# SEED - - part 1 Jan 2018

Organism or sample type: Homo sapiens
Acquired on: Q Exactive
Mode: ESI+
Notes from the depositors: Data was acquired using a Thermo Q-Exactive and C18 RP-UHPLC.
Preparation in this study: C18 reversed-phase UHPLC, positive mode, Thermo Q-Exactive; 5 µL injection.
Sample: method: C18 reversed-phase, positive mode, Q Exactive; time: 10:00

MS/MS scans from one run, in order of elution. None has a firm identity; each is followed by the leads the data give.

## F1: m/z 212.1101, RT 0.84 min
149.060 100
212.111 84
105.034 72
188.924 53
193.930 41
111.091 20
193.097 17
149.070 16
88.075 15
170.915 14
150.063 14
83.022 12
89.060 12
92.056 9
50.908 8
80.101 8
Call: Small ions: 88.075 C4H10NO+. No confident formula. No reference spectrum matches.

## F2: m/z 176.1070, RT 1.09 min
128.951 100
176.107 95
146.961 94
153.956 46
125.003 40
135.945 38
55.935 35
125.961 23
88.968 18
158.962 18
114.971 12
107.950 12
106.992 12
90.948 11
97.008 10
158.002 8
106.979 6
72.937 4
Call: Tentative composition C11H14NO+. Another ion of the same compound would help confirm this. Much of the strong signal is not assigned to this ion.

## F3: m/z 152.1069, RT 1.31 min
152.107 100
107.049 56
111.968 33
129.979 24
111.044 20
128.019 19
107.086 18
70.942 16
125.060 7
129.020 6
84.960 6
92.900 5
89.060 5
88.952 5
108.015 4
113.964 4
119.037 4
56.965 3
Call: Composition C9H14NO+; not identified further.

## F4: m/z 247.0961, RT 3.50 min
247.096 100 C14H15O4+ precursor
137.060 75 C8H9O2+ (loss of C6H6O2)
109.065 60 C7H9O+ (loss of C7H6O3)
124.087 47
201.091 24 C13H13O2+ (loss of CH2O2)
81.070 8 C6H9+ (loss of C8H6O4)
211.077 7
183.081 6 C13H11O+ (loss of CH2O2 + H2O)
93.070 6 C7H9+ (loss of C7H6O4)
148.086 5
101.941 5
113.112 4
Call: Ion C14H15O4+, likely [M+H]+ of C14H14O4; structure open. Estimated probability 0.79.

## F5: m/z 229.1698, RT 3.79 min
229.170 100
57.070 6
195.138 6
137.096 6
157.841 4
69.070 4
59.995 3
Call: Tentative composition C15H21N2+.

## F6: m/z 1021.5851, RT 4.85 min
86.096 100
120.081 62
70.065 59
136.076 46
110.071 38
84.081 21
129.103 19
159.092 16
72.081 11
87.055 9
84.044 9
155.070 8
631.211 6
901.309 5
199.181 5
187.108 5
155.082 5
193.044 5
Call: Small ions: 159.092 C10H11N2+, 155.070 C8H11O3+, 136.076 C8H10NO+, 129.103 C6H13N2O+, 120.081 C8H10N+, 110.071 C5H8N3+, 87.055 C3H7N2O+, 86.096 C5H12N+, 84.081 C5H10N+, 84.044 C4H6NO+, 72.081 C4H10N+, 70.065 C4H8N+. No confident formula. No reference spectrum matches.

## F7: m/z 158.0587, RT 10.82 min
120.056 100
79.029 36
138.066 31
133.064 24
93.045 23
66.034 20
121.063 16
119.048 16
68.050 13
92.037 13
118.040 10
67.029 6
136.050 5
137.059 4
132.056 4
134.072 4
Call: Small ions: 118.040 C6H4N3+, 68.050 C4H6N+, 66.034 C4H4N+. No confident formula. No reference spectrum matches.

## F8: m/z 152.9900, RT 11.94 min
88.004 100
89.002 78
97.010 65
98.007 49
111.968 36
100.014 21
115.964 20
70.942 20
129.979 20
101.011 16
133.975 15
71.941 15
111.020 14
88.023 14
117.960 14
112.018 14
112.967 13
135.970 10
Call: Likely inorganic or metal-containing ion. This scan alone may not settle the call. Estimated probability 0.78.
